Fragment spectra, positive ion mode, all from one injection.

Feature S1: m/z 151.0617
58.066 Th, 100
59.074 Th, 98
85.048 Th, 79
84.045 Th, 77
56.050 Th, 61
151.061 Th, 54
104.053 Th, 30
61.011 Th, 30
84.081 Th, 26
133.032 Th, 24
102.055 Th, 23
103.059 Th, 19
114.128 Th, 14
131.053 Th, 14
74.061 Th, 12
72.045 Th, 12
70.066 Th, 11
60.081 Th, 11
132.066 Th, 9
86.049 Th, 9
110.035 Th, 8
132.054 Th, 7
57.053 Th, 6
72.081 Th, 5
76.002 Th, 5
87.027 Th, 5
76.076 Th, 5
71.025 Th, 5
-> Tentative composition C6H7N4O+. This scan alone may not settle the call. Some main peaks are unassigned, so the spectrum may be mixed. Eluted at 0.2 min.

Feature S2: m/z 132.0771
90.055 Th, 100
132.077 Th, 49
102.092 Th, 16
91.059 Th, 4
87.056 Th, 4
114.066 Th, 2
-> [M+H]+ of C4H9N3O2, probably Creatine, CN(CC(=O)O)C(=N)N. Likely class: Carboxylic acids and derivatives. Eluted at 0.3 min.
Ranked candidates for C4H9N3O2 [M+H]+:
- Creatine, CN(CC(=O)O)C(=N)N, p=0.84
- not listed, p=0.16

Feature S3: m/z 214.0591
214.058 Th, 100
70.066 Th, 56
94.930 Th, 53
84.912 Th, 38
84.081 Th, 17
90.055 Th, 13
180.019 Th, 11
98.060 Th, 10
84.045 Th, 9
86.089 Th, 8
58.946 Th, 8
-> Tentative composition C6H13KN3O3+. Another ion of the same compound would help confirm this. Eluted at 0.3 min.

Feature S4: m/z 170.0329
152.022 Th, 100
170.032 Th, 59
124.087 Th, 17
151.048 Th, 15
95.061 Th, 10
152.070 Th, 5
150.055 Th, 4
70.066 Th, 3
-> [M+K]+ of C4H9N3O2, probably Creatine, CN(CC(=O)O)C(=N)N. Another ion of the same compound would help confirm this. Eluted at 0.3 min.

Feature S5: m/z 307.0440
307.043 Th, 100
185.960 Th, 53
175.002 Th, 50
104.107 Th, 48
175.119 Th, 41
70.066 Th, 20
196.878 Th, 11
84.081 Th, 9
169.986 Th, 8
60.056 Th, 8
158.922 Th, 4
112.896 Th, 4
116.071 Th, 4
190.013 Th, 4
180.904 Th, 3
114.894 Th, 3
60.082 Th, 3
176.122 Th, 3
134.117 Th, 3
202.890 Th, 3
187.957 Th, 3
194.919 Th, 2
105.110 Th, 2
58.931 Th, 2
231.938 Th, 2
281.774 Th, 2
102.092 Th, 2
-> Mass differences fit C5H8O4 to 175.002. Fragments with one fitting formula: 116.071 C5H10NO2+, 104.107 C5H14NO+, 84.081 C5H10N+, 70.066 C4H8N+, 60.082 C3H10N+. Eluted at 0.3 min.

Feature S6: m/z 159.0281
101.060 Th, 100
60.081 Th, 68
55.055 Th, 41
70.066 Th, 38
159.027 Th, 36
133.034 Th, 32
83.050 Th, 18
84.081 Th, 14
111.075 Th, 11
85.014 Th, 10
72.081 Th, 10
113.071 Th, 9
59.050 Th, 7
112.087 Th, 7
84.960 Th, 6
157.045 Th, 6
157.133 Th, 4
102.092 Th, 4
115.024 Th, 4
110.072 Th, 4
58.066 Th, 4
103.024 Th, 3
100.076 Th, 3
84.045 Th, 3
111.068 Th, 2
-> Fragments with one fitting formula: 83.050 C5H7O+, 59.050 C3H7O+, 55.055 C4H7+. Eluted at 0.3 min.

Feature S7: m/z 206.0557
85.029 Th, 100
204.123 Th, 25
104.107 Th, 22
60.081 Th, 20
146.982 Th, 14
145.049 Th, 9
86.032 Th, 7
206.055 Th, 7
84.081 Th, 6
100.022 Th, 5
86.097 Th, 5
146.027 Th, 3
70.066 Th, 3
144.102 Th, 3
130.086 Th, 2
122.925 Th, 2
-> Tentative composition C5H14NNaO4P+. The call may need more than this one scan. Eluted at 0.3 min.

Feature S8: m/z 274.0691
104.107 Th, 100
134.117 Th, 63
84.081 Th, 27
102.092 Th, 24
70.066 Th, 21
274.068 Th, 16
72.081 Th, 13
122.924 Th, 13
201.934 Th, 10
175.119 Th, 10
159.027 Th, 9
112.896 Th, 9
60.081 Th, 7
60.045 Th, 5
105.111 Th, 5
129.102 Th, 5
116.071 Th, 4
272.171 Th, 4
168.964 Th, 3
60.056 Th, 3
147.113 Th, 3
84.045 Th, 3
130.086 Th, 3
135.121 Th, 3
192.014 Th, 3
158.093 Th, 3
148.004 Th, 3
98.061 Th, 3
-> Tentative formulas, best first: C7H17NO8P+ (score 0.31, explains 64%). Fragments with one fitting formula: 134.117 C6H16NO2+, 104.107 C5H14NO+, 102.092 C5H12NO+, 84.081 C5H10N+, 70.066 C4H8N+. Eluted at 0.3 min.

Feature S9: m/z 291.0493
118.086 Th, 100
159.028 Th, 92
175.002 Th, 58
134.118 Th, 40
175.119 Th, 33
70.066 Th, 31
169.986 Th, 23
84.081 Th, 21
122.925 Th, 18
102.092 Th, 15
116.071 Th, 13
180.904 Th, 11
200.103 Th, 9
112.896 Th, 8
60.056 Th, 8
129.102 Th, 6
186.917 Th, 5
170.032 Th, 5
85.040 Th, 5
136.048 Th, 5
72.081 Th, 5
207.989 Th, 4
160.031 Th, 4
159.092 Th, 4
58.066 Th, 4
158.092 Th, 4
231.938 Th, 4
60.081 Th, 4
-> Fragments with one fitting formula: 116.071 C5H10NO2+, 85.040 C3H5N2O+, 84.081 C5H10N+, 70.066 C4H8N+. Eluted at 0.3 min.

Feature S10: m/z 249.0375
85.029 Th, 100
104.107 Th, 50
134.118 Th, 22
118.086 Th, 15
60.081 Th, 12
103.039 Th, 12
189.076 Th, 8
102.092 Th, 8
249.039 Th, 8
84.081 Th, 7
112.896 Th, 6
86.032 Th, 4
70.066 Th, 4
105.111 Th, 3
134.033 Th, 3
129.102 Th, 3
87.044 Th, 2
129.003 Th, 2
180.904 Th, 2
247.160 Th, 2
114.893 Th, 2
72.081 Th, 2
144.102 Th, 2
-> Fragments with one fitting formula: 103.039 C4H7O3+, 85.029 C4H5O2+. Eluted at 0.3 min.

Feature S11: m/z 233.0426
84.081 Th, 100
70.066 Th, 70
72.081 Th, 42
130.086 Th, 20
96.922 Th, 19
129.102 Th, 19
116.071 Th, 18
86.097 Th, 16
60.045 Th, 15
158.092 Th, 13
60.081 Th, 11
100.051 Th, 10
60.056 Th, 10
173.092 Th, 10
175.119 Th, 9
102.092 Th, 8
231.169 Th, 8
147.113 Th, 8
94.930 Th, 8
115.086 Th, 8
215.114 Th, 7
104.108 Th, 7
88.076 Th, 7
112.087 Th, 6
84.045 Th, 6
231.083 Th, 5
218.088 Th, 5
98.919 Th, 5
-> Fragments with one fitting formula: 116.071 C5H10NO2+, 84.081 C5H10N+, 72.081 C4H10N+, 70.066 C4H8N+, 60.045 C2H6NO+. Eluted at 0.3 min.

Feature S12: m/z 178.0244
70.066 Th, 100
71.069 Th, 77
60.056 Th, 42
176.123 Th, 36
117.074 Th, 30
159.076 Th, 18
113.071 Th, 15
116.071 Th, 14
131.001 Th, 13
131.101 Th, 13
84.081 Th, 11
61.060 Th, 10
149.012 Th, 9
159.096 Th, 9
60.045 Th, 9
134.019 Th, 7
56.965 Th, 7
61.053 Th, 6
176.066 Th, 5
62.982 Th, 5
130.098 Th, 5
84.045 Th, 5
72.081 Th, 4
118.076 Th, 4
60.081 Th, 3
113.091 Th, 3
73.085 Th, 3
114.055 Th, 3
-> Not annotated. Eluted at 0.3 min.

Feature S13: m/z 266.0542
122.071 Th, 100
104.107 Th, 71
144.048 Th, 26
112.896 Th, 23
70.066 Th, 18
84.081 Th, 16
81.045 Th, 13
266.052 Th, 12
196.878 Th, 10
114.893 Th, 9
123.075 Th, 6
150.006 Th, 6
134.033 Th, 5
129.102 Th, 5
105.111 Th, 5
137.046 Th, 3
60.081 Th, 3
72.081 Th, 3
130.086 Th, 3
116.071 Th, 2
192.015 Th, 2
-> Fragments with one fitting formula: 122.071 C6H8N3+, 84.081 C5H10N+, 81.045 C4H5N2+, 70.066 C4H8N+. Eluted at 0.3 min.

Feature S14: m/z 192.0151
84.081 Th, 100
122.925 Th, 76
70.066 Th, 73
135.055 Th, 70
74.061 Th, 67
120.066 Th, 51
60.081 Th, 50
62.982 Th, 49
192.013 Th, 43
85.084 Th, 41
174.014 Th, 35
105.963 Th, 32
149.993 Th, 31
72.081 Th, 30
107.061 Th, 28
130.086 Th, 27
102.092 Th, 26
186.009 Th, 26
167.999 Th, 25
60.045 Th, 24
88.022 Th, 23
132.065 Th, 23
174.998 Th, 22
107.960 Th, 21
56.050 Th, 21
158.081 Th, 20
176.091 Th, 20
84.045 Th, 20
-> No confident match or formula. Eluted at 0.3 min.

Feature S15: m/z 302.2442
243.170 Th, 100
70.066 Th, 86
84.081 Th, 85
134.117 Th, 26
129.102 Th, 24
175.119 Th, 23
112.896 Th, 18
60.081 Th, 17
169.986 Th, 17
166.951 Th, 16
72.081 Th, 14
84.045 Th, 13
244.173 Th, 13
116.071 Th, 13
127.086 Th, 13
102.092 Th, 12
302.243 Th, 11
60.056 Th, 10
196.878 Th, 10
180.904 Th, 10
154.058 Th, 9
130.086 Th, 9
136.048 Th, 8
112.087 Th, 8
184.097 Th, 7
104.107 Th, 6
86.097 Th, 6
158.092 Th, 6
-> Fragment formulas: 243.170 C12H23N2O3+, 70.066 C4H8N+. Tentative composition C15H32N3O3+. Eluted at 0.3 min.

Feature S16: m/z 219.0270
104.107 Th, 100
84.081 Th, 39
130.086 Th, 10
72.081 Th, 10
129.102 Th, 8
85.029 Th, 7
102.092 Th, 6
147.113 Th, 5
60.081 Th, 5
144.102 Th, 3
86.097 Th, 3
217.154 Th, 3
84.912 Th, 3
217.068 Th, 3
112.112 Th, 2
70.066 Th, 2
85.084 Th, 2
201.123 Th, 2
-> Fragments with one fitting formula: 85.029 C4H5O2+. Eluted at 0.3 min.

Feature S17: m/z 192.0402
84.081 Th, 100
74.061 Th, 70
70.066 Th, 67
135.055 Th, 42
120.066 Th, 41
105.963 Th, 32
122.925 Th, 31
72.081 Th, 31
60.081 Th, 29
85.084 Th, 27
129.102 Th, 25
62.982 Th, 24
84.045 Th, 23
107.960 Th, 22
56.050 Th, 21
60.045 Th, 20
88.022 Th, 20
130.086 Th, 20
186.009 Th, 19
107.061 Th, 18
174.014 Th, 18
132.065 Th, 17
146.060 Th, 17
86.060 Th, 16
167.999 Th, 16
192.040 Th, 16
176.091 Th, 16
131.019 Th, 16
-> Fragments with one fitting formula: 132.065 C5H10NO3+, 84.045 C4H6NO+, 60.045 C2H6NO+, 56.050 C3H6N+. Eluted at 0.3 min.

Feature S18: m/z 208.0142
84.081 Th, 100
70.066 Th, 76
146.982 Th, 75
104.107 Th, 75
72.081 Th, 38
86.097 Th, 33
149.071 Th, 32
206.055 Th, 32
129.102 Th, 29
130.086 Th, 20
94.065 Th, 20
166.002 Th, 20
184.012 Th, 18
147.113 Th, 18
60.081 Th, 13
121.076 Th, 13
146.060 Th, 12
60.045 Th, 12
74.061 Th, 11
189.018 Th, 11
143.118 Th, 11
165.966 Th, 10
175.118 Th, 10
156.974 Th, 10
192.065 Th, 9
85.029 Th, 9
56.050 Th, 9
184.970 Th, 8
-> Fragments with one fitting formula: 60.045 C2H6NO+, 56.050 C3H6N+. Eluted at 0.3 min.

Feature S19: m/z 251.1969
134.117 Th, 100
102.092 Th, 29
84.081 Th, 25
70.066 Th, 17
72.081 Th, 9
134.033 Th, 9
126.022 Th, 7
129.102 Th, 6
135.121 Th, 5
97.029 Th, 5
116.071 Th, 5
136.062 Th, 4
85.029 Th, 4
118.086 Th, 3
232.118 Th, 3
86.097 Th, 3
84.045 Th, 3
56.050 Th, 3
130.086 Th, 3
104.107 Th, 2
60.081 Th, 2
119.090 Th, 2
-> Tentative composition C11H27N2O4+. This scan alone may not settle the call. Eluted at 0.3 min.
Ranked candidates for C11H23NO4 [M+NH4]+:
- tert-butyl N,N-bis(2-methoxyethyl)carbamate, COCCN(CCOC)C(=O)OC(C)(C)C, p=0.25
- not listed, p=0.75

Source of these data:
Species: Mus musculus
Acquired on: Q Exactive Plus
Intestine segment position: A
Treatment: benznidazole
Material: large intestine tissue
Time: 10 days of treatment
Health: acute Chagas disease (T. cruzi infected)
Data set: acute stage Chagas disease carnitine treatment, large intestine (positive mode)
